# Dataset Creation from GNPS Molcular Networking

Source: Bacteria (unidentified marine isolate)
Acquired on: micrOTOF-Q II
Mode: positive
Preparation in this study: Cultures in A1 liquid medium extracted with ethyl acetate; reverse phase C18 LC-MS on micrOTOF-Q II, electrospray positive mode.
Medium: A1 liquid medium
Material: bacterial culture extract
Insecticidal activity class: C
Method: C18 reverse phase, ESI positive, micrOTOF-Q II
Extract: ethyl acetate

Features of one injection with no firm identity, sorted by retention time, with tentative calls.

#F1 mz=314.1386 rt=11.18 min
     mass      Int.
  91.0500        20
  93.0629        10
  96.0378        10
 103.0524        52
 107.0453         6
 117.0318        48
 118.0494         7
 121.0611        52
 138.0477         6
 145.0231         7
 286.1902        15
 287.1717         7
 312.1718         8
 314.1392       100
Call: The ion is C18H20NO4+.

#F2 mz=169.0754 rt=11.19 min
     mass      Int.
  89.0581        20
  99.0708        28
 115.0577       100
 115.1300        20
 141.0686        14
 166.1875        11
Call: Best ion formula, uncertain: C11H9N2+. This scan alone may not settle the call. Some main peaks are unassigned, so the spectrum may be mixed.

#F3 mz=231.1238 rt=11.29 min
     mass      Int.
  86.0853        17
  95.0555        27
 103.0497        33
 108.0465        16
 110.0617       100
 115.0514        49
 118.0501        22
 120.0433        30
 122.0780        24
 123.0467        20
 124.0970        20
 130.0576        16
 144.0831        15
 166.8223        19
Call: No confident match or formula.

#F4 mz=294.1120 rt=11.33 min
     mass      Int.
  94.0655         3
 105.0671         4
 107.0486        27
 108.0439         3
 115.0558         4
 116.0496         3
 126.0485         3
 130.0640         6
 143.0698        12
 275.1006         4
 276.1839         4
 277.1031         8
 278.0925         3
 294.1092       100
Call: Fragments with one fitting formula: 130.0640 C9H8N+, 116.0496 C8H6N+, 94.0655 C6H8N+. Often a marker: 130.0640 (indole methylene); isomers are possible.

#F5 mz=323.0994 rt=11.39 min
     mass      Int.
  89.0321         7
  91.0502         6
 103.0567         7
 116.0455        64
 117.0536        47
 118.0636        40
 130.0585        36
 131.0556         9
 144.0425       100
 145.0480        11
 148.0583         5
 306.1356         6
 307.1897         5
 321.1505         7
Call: Fragments with one fitting formula: 117.0536 C5H9O3+. Formula candidates: C13H15N4O6+ (69% of fragment height).

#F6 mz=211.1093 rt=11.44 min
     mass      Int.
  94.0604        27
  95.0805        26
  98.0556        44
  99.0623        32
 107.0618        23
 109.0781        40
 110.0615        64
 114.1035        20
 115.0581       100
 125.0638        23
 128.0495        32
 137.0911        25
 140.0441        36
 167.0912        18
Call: Unknown.

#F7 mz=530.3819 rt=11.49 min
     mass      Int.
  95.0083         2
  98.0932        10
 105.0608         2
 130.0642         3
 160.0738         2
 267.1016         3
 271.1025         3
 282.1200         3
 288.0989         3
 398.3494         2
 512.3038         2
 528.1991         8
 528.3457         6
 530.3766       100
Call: Fragments with one fitting formula: 130.0642 C9H8N+. Often a marker: 130.0642 (indole methylene); isomers are possible.

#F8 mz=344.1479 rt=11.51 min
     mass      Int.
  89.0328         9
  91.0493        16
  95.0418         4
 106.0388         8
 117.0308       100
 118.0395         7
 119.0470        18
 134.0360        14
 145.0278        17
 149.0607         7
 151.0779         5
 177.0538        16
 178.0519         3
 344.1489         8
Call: Best ion formula, uncertain: C19H22NO5+. This scan alone may not settle the call. Some main peaks are unassigned, so the spectrum may be mixed.

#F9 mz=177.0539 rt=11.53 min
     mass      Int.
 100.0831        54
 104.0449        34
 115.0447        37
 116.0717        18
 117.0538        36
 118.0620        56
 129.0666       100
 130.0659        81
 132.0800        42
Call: Unassigned.

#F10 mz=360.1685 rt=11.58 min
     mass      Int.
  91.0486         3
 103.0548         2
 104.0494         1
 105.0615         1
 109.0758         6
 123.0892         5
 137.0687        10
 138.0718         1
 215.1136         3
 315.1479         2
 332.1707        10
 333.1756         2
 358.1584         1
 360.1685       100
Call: Best ion formula, uncertain: C20H23N3NaO2+. Estimated probability 0.51.
Peak assignments: m/z 360.1685 C20H23N3NaO2+ precursor; m/z 332.1707 C19H23N3NaO+ loss of CO; m/z 215.1136 C11H16N2NaO+; m/z 137.0687 C5H10N2NaO+; m/z 123.0892 C5H12N2Na+; m/z 109.0758 C6H9N2+; m/z 104.0494 C7H6N+; m/z 103.0548 C8H7+; m/z 91.0486 C2H7N2O2+

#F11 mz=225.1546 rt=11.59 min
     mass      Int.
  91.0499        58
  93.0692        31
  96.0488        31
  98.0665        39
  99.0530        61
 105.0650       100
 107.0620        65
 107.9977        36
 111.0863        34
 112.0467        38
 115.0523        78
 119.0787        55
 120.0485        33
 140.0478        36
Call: Fragments with one fitting formula: 105.0650 C3H9N2O2+.

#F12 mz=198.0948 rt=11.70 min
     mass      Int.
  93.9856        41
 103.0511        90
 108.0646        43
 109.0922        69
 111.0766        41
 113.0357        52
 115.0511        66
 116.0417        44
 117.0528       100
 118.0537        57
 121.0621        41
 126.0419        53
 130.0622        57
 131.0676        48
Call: Fragments with one fitting formula: 108.0646 C3H10NO3+.

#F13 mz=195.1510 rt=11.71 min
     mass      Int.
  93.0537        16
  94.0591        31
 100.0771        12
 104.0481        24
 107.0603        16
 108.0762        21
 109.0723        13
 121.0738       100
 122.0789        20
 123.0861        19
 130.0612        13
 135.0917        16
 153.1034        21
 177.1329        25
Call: Neutral losses: C3H6 to 153.1034.

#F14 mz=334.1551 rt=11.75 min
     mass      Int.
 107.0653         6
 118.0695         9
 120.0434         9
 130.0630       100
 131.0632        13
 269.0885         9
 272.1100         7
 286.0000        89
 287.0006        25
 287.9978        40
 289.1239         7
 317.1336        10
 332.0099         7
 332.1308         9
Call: Best ion formula, uncertain: C20H20N3O2+. Some main peaks are unassigned, so the spectrum may be mixed.

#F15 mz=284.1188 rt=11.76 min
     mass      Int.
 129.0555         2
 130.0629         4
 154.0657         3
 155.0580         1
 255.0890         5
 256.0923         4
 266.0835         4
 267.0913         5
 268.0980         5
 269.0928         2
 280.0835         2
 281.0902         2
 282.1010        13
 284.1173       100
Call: Ion C19H14N3+, likely [M+H]+ of C19H13N3; structure open.

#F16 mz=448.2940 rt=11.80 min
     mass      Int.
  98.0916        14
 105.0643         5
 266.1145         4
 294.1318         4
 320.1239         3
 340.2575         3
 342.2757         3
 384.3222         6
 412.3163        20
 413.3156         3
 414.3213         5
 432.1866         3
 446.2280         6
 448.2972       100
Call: Neutral losses: HCl to 412.3163. Fragments with one fitting formula: 105.0643 C3H9N2O2+.

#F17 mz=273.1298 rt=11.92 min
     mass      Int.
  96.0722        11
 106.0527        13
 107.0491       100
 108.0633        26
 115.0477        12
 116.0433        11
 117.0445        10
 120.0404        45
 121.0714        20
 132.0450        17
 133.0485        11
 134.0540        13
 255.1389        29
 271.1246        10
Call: No annotation.

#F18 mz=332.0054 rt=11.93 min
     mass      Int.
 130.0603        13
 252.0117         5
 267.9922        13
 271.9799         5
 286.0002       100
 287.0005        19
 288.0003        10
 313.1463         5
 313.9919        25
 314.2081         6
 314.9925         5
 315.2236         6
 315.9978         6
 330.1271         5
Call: Neutral losses: H2O to 313.9919, CH2O2 to 286.0002.

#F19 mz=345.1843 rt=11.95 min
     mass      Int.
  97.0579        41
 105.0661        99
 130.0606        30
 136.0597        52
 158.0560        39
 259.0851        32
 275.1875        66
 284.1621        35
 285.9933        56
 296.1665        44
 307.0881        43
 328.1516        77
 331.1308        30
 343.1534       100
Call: No confident match or formula.

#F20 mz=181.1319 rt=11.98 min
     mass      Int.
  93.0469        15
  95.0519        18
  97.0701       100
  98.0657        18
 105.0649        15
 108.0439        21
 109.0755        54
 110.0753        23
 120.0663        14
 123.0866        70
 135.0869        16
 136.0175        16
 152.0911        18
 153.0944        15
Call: Fragments with one fitting formula: 109.0755 C6H9N2+.

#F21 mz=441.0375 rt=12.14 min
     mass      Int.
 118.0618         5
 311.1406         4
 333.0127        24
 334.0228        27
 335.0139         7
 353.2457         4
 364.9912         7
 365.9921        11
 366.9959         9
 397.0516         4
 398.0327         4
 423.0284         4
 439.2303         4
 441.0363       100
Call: Formula candidates: C17H11F2N2O10+ (64% of fragment height).

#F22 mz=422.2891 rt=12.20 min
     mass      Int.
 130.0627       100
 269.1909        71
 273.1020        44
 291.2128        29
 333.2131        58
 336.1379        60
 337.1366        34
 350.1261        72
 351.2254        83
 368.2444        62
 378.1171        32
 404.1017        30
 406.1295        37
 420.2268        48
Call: Best ion formula, uncertain: C24H40NO5+.

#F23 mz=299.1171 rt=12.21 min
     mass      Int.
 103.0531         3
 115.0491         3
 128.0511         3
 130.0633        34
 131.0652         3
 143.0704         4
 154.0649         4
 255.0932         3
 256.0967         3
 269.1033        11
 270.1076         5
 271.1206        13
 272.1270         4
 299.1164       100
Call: Neutral losses: CO to 271.1206. Fragments with one fitting formula: 143.0704 C7H11O3+, 115.0491 C4H7N2O2+. Formula candidates: C12H19N4O3S+ (71% of fragment height).

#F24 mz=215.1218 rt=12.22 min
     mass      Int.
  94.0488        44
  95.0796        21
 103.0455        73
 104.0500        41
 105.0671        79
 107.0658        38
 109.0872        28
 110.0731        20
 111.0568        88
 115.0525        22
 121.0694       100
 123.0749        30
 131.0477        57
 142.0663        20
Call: No confident match or formula.

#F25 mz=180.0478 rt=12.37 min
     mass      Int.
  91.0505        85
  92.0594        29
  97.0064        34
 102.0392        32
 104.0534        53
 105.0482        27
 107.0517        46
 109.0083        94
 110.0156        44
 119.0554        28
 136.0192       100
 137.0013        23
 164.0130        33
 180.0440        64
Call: Unassigned.

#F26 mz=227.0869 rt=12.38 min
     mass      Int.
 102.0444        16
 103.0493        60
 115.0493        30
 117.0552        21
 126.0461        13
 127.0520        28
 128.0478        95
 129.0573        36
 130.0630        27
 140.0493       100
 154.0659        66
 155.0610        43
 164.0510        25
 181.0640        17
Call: Fragments with one fitting formula: 103.0493 C3H7N2O2+.

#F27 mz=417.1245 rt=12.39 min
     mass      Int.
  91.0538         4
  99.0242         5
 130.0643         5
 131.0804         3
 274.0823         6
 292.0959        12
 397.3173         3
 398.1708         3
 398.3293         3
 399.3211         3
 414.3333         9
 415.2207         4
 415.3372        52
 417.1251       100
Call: Fragments with one fitting formula: 131.0804 C5H11N2O2+, 130.0643 C9H8N+, 91.0538 C7H7+.

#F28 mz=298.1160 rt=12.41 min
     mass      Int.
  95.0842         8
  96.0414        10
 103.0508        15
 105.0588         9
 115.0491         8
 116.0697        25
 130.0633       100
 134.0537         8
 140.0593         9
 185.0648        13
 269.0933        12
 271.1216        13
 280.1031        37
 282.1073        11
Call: Neutral losses: H2O to 280.1031. Fragments with one fitting formula: 116.0697 C5H10NO2+, 115.0491 C4H7N2O2+. Formula candidates: C11H16N5O5+ (59% of fragment height).

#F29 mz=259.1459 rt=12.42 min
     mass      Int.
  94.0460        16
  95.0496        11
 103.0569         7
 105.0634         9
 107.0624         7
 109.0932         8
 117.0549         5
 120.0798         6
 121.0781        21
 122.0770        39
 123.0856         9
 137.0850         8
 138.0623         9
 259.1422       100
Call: Fragments with one fitting formula: 95.0496 C6H7O+.
